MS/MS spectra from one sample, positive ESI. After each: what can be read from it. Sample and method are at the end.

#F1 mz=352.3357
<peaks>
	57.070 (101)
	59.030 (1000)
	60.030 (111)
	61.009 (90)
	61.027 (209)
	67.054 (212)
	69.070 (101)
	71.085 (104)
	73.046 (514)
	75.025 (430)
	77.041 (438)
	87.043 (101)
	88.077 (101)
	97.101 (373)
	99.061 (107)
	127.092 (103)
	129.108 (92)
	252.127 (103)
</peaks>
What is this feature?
Low-mass fragments fit 97.101 C7H13+, 67.054 C5H7+, 61.027 C2H5O2+. Retention time: 5 s.

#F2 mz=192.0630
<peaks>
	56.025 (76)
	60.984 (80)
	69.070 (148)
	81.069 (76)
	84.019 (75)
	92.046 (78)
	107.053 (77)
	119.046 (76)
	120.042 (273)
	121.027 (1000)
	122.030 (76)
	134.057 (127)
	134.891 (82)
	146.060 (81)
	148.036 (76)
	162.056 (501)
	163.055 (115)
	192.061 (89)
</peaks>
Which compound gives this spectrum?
Ion formula probably C10H10NO3+. A better scan would help confirm this. Retention time: 6 s.

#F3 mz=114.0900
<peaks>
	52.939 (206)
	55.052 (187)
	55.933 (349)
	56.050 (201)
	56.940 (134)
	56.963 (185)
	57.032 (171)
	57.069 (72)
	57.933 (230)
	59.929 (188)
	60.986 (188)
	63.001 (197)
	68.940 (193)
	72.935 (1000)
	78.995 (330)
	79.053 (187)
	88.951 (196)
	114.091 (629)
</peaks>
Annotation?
Mass differences fit H2O + NH3 to 79.053. Composition C6H12NO+; not identified further. A better scan would help confirm this. Some main peaks are unassigned, so the spectrum may be mixed. Retention time: 13 s.

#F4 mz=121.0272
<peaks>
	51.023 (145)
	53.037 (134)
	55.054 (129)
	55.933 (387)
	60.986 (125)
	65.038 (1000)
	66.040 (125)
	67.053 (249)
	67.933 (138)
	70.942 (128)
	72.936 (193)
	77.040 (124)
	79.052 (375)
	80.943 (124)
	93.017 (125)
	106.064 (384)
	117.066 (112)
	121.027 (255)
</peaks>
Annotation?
Peaks explained: 65.038 C5H5+, 51.023 C4H3+. Ion C7H5O2+, likely [M+H]+ of C7H4O2; structure open. Some main peaks are unassigned, so the spectrum may be mixed. Retention time: 48 s.

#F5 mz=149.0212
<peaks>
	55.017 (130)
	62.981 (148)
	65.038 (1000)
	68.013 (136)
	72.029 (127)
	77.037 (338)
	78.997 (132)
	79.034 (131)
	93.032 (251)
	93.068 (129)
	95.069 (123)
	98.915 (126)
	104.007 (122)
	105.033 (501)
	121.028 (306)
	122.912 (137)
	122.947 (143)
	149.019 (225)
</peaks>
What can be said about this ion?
Mass differences fit CO2 to 105.033. Ion formula probably C8H5O3+. A better scan would help confirm this. (p = 0.70). Retention time: 71 s.

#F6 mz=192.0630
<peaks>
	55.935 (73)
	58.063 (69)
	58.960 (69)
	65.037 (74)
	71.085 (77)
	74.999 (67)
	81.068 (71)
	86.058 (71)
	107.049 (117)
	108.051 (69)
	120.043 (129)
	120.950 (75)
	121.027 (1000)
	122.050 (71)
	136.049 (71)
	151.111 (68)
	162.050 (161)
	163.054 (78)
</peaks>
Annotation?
Fragments: 121.027 C7H5O2+, 120.043 C7H6NO+, 107.049 C7H7O+, 65.037 C5H5+. Ion formula probably C10H10NO3+. (p = 0.59). Retention time: 75 s.

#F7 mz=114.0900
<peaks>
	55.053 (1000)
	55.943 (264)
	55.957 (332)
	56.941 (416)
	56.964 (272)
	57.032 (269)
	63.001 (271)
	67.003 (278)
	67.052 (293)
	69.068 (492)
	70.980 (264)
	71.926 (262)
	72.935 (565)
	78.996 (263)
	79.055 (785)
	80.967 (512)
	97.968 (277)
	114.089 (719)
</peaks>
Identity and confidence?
Mass differences fit CH3NO to 69.068. Fragment formulas: 79.055 C6H7+, 69.068 C5H9+, 55.053 C4H7+. Ion formula probably C6H12NO+. Some main peaks are unassigned, so the spectrum may be mixed. Retention time: 82 s.

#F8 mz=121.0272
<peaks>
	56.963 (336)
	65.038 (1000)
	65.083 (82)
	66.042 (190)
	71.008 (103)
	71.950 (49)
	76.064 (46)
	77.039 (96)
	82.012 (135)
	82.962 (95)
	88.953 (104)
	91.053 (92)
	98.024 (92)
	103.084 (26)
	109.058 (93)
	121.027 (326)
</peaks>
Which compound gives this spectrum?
Fragments: 77.039 C6H5+, 65.038 C5H5+. Ion formula probably C7H5O2+. (p = 0.77). Retention time: 87 s.

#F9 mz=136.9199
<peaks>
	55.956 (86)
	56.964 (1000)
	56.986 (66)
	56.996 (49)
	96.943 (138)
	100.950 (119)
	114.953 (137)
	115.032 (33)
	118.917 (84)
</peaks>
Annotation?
Reads as inorganic or metal-containing ion. (p = 0.80). Retention time: 96 s.

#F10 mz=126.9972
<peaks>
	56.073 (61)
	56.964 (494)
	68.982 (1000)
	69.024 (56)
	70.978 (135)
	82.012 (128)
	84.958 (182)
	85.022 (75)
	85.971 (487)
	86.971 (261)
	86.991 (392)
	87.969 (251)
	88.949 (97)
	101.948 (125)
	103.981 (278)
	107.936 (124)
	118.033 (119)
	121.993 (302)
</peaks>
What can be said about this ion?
Reads as inorganic or metal-containing ion. (p = 0.80). Retention time: 99 s.

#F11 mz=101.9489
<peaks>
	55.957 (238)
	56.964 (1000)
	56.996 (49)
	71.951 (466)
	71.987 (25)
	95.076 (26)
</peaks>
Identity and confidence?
Reads as inorganic or metal-containing ion. (p = 0.80). Retention time: 106 s.

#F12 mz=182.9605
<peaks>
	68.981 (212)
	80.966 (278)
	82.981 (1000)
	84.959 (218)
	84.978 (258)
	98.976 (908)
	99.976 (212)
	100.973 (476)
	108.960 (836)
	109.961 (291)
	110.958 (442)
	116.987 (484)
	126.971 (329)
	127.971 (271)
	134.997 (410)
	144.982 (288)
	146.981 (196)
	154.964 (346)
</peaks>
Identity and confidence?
Reads as inorganic or metal-containing ion. A better scan would help confirm this. (p = 0.78). Retention time: 112 s.

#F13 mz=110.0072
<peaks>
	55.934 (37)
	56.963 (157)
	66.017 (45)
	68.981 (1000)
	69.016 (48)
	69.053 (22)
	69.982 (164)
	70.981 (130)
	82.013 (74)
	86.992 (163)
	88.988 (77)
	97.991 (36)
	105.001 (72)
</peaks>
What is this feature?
Reads as magnesium adduct ion (MgC3H4NO2+). A better scan would help confirm this. (p = 0.71). Retention time: 114 s.

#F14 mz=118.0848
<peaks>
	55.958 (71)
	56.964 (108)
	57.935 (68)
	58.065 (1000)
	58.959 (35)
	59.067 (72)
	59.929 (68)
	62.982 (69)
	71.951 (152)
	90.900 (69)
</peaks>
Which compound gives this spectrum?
Mass differences fit C2H4O2 to 58.065. Ion formula probably C5H12NO2+. (p = 0.66). Retention time: 115 s.

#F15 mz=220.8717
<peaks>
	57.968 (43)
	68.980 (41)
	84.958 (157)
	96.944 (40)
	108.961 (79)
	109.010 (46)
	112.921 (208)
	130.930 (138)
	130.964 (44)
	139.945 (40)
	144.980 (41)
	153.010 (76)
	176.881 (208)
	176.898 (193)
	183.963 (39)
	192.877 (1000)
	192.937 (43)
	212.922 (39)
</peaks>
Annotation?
Mass differences fit CO to 192.877, CO2 to 176.881. Assigned ions: 192.877 C3HCl4O+, 176.881 C3HCl4+. Ion formula probably C4HCl4O2+. (p = 0.54). Retention time: 115 s.

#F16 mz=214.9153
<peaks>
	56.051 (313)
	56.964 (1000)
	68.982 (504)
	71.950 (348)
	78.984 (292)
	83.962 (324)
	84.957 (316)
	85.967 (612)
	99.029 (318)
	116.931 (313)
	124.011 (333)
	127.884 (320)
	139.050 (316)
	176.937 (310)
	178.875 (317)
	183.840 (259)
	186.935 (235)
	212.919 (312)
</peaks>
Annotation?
Reads as inorganic or metal-containing ion. A better scan would help confirm this. (p = 0.78). Retention time: 122 s.

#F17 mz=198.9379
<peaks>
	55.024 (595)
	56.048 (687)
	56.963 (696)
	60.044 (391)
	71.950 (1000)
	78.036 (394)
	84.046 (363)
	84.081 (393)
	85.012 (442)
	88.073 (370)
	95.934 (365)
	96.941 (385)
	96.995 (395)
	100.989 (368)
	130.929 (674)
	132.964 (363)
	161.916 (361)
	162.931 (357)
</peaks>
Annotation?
Reads as inorganic or metal-containing ion. A better scan would help confirm this. (p = 0.78). Retention time: 122 s.

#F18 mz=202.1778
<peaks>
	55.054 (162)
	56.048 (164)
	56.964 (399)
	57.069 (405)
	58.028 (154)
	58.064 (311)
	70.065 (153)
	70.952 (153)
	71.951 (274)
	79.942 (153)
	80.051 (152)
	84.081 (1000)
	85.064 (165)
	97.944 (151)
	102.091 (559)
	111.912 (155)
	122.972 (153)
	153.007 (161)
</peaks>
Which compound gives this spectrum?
Fragments: 102.091 C5H12NO+, 84.081 C5H10N+, 57.069 C4H9+. Ion C11H24NO2+, likely [M+H]+ of C11H23NO2; structure open. (p = 0.77). Retention time: 128 s.

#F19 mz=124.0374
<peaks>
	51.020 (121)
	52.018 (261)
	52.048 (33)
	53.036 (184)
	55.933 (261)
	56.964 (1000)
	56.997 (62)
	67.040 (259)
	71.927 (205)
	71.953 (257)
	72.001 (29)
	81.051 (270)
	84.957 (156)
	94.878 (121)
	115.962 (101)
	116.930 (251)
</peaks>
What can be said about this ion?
Composition C6H6NO2+; not identified further. A better scan would help confirm this. Some main peaks are unassigned, so the spectrum may be mixed. Retention time: 129 s.

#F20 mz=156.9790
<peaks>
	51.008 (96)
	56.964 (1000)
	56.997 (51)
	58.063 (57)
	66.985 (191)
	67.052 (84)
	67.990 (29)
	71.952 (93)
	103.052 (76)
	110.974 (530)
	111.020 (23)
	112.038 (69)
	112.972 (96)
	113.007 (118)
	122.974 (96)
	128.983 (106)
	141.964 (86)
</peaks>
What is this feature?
Mass differences fit CH2O2 to 110.974. Fragment formulas: 113.007 CH5O6+, 110.974 CH3O4S+, 66.985 H3O2S+, 56.997 C2HO2+. Ion formula probably C2H5O6S+. Some main peaks are unassigned, so the spectrum may be mixed. Retention time: 136 s.

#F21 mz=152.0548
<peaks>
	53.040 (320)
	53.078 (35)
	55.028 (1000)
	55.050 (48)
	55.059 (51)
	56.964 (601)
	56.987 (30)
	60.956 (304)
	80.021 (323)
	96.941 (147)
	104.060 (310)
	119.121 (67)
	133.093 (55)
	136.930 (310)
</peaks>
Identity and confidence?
Composition C5H6N5O+; not identified further. A better scan would help confirm this. Some main peaks are unassigned, so the spectrum may be mixed. Retention time: 145 s.

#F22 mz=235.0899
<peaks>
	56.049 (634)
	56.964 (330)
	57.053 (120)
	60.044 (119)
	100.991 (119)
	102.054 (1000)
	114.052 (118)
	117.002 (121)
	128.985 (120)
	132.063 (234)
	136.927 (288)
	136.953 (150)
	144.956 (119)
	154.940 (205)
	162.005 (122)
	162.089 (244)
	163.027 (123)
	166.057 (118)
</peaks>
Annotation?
Fragment formulas: 102.054 C4H8NO2+, 60.044 C2H6NO+, 56.049 C3H6N+. [M+H]+ of C8H14N2O6; best candidate, uncertain: Ethylenediaminetriacetic acid, O=C(O)CNCCN(CC(=O)O)CC(=O)O. Retention time: 145 s.

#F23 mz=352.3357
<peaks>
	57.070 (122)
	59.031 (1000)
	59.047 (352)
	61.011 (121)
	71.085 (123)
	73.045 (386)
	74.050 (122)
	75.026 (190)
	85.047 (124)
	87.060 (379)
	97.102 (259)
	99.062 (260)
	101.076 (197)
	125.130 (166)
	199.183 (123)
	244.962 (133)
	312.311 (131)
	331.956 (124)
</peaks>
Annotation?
Low-mass fragments fit 71.085 C5H11+, 57.070 C4H9+. Retention time: 155 s.

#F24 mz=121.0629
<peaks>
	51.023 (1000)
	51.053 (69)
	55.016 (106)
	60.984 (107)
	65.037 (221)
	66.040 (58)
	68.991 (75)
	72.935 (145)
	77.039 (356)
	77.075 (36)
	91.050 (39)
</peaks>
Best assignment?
Fragments: 55.016 C3H3O+, 51.023 C4H3+. Ion formula probably C8H9O+. (p = 0.81). Retention time: 158 s.

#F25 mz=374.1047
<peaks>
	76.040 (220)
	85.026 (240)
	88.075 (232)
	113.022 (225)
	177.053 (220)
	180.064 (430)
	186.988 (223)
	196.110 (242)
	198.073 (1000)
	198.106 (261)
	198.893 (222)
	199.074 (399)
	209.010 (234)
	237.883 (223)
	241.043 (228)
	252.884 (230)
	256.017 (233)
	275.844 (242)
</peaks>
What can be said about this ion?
Mass differences fit C6H8O6 to 198.073. Ion formula probably C15H20NO10+. A better scan would help confirm this. Retention time: 169 s.

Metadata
Species: Brachypodium distachyon
Instrument: 6520 Quadrupole Time-of-Flight LC/MS
Strain: Bd21 and SBW25
Material: plant growth solution
Title: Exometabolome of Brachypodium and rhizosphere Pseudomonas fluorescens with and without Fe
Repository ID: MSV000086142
